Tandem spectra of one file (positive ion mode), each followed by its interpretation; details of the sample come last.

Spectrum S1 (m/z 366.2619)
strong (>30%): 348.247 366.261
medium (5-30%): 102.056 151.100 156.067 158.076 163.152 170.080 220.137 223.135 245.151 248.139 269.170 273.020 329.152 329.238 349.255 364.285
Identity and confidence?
Best ion formula, uncertain: C21H36NO4+. This scan alone may not settle the call. tR 4.6 min.

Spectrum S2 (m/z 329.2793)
strong (>30%): 226.217 [C14H28NO+]
medium (5-30%): 125.092 149.067 157.122 [C9H17O2+] 160.095 169.152 183.122 185.160 223.137 226.260 227.220 238.097 249.143 265.256 291.190 293.207 313.216 327.237
What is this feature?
Best ion formula, uncertain: C18H37N2O3+. tR 4.3 min.

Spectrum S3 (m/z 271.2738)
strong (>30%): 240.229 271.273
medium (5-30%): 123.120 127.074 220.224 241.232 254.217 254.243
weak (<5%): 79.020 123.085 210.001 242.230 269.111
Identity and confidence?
Best ion formula, uncertain: C16H35N2O+. This scan alone may not settle the call. Much of the strong signal is not assigned to this ion. tR 4.7 min.

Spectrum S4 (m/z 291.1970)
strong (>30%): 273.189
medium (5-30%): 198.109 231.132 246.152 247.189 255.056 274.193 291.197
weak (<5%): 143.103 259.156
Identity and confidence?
Composition C18H27O3+; not identified further. This scan alone may not settle the call. tR 4.8 min.

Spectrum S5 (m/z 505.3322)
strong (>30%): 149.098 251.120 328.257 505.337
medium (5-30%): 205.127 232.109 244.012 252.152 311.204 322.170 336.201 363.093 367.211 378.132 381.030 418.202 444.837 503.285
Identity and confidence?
Best ion formula, uncertain: C24H50NaO9+. This ion alone may not settle the call. Much of the strong signal is not assigned to this ion. tR 4.5 min.

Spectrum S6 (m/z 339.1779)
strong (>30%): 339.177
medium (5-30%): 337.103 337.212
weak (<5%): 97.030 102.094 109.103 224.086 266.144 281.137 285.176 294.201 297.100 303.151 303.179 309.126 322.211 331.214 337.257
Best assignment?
Best ion formula, uncertain: C16H28NaO6+. This ion alone may not settle the call. tR 4.6 min.

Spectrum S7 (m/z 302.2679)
strong (>30%): 266.248 [C17H32NO+ loss of 2 H2O]
medium (5-30%): 183.174 [C12H23O+] 236.240 264.230 267.248 284.255 285.259 302.267 [precursor]
weak (<5%): 247.231 300.179
Identity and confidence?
Best ion formula, uncertain: C17H36NO3+. This scan alone may not settle the call. tR 4.7 min.

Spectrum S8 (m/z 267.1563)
strong (>30%): 267.156 [precursor]
medium (5-30%): 97.102 [C7H13+] 99.078 135.118 [C10H15+] 139.147 [C10H19+] 180.090 251.200
What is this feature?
Best ion formula, uncertain: C13H24NaO4+. This scan alone may not settle the call. tR 4.6 min.

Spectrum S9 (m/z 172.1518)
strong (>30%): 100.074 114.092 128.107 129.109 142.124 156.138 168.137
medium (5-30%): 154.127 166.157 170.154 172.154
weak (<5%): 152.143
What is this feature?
No confident match or formula. tR 4.6 min.

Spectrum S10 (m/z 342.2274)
strong (>30%): 228.122 [C11H18NO4+] 324.218 [C18H30NO4+ loss of H2O] 325.229 342.227 [precursor]
medium (5-30%): 123.084 170.118 [C9H16NO2+] 189.111 [C9H17O4+] 203.183 240.227 243.101 246.141 249.180 250.182 [C15H24NO2+ loss of C3H8O3] 267.194 [C16H27O3+ loss of C2H5NO2] 268.193 269.191 296.222 [C17H30NO3+ loss of CH2O2] 326.231
What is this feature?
Best ion formula, uncertain: C18H32NO5+. tR 4.5 min.

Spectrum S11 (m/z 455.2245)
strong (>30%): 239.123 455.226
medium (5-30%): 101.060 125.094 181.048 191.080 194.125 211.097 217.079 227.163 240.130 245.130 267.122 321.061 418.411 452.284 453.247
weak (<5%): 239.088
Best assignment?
Best ion formula, uncertain: C21H36NaO9+. This ion alone may not settle the call. tR 4.3 min.

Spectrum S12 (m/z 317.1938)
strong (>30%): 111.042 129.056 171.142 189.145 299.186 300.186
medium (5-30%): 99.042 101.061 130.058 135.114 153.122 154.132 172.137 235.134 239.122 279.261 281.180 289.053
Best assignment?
Best ion formula, uncertain: C16H29O6+. This scan alone may not settle the call. Much of the strong signal is not assigned to this ion. tR 4.6 min.

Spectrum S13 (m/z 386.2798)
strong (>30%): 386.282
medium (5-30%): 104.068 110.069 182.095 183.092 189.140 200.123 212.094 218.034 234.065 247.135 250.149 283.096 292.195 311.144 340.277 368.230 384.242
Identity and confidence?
Best ion formula, uncertain: C23H36N3O2+. This scan alone may not settle the call. tR 4.4 min.

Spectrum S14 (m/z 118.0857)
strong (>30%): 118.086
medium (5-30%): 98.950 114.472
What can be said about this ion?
Best ion formula, uncertain: C5H12NO2+. This scan alone may not settle the call. tR 4.7 min.

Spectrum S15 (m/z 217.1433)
strong (>30%): 217.143 [precursor]
medium (5-30%): 125.095 [C8H13O+ loss of C3H8O3] 153.091 [C9H13O2+ loss of C2H8O2] 171.135
weak (<5%): 97.062 97.096 101.091 107.085 [C8H11+] 135.080 [C9H11O+ loss of C2H10O3] 147.995 171.101 [C9H15O3+ loss of C2H6O] 172.092 181.152 189.111 [C9H17O4+ loss of C2H4] 190.110 199.137
Which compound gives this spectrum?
Ion C11H21O4+, likely [M+H]+ of C11H20O4; structure open. This scan alone may not settle the call. tR 4.3 min.
Ranked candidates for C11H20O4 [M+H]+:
  azelaic acid monoethyl ester, CCOC(=O)CCCCCCCC(=O)O, p=32%
  not listed, p=68%

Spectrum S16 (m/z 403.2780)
strong (>30%): 226.217 [C14H28NO+]
medium (5-30%): 136.093 164.081 197.117 [C11H17O3+] 227.219 270.242 [C16H32NO2+] 284.224 401.255 403.277 [precursor]
weak (<5%): 383.165
Best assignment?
Ion C20H39N2O6+, likely [M+H]+ of C20H38N2O6; structure open. tR 4.5 min.
Ranked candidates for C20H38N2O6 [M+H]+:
  CCCCCCCCCCCC(=O)N(CCO)CCN(CC(=O)O)CC(=O)O, p=28%
  CCCCCCCCCCCC(=O)NCCN(CCOCC(=O)O)CC(=O)O, p=8%
  not listed, p=64%

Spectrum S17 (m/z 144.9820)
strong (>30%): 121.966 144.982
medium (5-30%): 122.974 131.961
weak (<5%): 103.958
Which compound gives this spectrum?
Likely iron adduct ion: FeC3H7NO2+. tR 4.3 min.

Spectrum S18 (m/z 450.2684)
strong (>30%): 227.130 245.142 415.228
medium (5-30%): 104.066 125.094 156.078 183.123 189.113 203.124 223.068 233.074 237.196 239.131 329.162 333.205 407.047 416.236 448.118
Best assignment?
Best ion formula, uncertain: C21H40NO9+. tR 4.3 min.

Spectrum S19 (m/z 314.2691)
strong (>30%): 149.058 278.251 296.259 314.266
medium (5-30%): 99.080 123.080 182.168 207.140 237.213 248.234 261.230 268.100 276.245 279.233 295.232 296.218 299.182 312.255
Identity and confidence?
Ion C18H36NO3+, likely [M+H]+ of C18H35NO3; structure open. tR 4.6 min.

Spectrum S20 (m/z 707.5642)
strong (>30%): 365.282
medium (5-30%): 193.084 217.074 230.172 240.234 262.216 [C17H28NO+] 265.114 269.112 271.161 287.166 309.270 366.290 407.167 493.170 493.298 580.987 705.425 707.571 [precursor]
Identity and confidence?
Composition C38H76N4NaO6+; not identified further. This scan alone may not settle the call. tR 4.7 min.
Ranked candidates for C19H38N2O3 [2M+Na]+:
  Lauramidopropyl betaine, CCCCCCCCCCCC(=O)NCCC[N+](C)(C)CC(=O)[O-], p=30%
  not listed, p=70%

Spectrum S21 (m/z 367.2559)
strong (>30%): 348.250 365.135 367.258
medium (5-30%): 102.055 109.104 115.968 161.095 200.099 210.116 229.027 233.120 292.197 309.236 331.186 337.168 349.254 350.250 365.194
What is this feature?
Best ion formula, uncertain: C18H36N2NaO4+. This ion alone may not settle the call. tR 4.6 min.

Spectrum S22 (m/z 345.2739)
strong (>30%): 226.217 [C14H28NO+] 345.274 [precursor]
medium (5-30%): 227.220
Identity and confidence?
Likely CCCCCCCCCCCC(=O)NCCN(CCO)CC(=O)O or a close isomer (C18H36N2O4, [M+H]+). Class: Carboxylic acids and derivatives. tR 4.5 min.
Ranked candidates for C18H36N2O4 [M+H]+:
  CCCCCCCCCCCC(=O)NCCN(CCO)CC(=O)O, p=70%
  not listed, p=30%

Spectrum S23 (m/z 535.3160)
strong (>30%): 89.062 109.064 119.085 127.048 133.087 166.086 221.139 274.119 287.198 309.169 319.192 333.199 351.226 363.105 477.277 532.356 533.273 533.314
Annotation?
Low-mass fragments fit 119.085 C9H11+. tR 4.3 min.

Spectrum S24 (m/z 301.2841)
strong (>30%): 240.232 [C15H30NO+ loss of C2H7NO] 301.285 [precursor]
medium (5-30%): 241.235
What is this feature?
Likely lauramidopropyl dimethylamine oxide, CCCCCCCCCCCC(=O)NCCC[N+](C)(C)[O-] or a close isomer (C17H36N2O2, [M+H]+). Class: Fatty Acyls. tR 4.8 min.
Ranked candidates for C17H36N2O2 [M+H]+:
  lauramidopropyl dimethylamine oxide, CCCCCCCCCCCC(=O)NCCC[N+](C)(C)[O-], p=76%
  not listed, p=24%

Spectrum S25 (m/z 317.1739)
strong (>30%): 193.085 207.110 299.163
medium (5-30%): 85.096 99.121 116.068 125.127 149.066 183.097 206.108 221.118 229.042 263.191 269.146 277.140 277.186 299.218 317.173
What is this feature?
Best ion formula, uncertain: C19H25O4+. Much of the strong signal is not assigned to this ion. tR 4.7 min.

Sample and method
Organism or sample type: Homo sapiens
Acquired on: maXis
Study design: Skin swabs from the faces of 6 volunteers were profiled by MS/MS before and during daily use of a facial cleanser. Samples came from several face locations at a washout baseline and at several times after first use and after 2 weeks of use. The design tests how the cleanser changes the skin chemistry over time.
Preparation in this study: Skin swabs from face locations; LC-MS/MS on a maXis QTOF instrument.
This injection: treatment: Colgate facial cleanser; time: day 14, 88 hours after use; material: facial skin swab
Dataset: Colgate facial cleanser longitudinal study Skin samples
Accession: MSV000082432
